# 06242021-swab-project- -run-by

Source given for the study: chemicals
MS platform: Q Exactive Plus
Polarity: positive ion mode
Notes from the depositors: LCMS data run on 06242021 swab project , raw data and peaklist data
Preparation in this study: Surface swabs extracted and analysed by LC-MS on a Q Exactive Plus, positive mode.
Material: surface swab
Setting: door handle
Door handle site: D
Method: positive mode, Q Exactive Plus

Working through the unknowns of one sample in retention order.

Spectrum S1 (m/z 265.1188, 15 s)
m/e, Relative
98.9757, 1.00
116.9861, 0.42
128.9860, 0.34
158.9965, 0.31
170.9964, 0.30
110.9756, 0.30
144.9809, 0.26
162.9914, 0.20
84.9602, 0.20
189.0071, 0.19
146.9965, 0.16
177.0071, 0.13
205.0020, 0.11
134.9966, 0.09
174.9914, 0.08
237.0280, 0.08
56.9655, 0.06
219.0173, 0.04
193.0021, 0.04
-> Likely calcium adduct ion: CaC7H21N4O4+.

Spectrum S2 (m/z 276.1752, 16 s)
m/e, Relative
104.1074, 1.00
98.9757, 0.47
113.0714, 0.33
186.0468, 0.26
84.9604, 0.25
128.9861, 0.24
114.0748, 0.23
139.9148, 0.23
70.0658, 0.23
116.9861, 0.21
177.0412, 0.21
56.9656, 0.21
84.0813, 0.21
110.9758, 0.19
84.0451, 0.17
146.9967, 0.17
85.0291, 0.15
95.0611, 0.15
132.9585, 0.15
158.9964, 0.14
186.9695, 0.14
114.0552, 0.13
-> Tentative composition C20H22N+. This spectrum alone may not be enough to confirm it. Some main peaks are unassigned, so the spectrum may be mixed.

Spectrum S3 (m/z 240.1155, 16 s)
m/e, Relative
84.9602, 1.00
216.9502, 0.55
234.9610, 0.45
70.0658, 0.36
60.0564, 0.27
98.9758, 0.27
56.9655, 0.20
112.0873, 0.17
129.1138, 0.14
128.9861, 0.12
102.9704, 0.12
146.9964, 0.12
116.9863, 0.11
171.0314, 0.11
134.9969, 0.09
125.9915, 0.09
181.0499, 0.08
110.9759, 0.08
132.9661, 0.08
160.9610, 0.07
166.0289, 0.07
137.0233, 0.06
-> Likely calcium adduct ion: CaC10H20N2O2+.

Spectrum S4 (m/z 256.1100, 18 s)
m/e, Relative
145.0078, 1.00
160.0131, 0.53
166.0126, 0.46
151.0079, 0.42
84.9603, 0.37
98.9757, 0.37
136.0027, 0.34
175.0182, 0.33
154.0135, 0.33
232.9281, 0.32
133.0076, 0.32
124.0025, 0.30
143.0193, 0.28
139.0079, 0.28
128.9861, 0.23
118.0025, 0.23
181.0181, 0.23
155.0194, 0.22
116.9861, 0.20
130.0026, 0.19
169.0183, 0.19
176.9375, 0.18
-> Likely inorganic or metal-containing ion. This scan alone may not settle the call.

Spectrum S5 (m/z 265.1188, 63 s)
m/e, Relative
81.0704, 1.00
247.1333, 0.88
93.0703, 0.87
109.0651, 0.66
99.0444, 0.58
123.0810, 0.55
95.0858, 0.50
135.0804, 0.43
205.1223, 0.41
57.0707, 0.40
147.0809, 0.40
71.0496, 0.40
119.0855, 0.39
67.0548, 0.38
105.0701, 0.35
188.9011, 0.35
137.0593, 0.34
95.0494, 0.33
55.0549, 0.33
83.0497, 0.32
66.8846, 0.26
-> Assigned ions: 93.0703 C7H9+, 81.0704 C6H9+. Tentative composition C13H17N2O4+.

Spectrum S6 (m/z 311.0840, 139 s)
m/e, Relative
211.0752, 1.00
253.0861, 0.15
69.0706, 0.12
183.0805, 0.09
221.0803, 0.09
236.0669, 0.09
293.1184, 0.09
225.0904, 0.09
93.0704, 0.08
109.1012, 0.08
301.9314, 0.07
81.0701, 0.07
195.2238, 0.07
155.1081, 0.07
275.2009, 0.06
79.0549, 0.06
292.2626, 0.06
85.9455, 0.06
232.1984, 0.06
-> Likely calcium adduct ion: CaC16H17NO3+. This scan alone may not settle the call.

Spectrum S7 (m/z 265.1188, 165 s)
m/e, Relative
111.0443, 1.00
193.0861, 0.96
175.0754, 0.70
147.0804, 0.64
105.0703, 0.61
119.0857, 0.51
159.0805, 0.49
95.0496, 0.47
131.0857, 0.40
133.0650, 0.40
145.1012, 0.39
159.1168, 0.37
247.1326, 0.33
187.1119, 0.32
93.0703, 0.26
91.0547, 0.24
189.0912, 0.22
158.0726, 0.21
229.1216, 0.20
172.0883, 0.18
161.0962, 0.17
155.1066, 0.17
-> Composition C13H17N2O4+; not identified further. This scan alone may not settle the call.

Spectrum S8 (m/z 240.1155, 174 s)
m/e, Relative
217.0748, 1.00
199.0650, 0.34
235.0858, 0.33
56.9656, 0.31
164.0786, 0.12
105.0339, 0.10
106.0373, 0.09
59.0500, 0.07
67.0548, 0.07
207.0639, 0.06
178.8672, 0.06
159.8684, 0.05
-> Likely metal adduct ion.
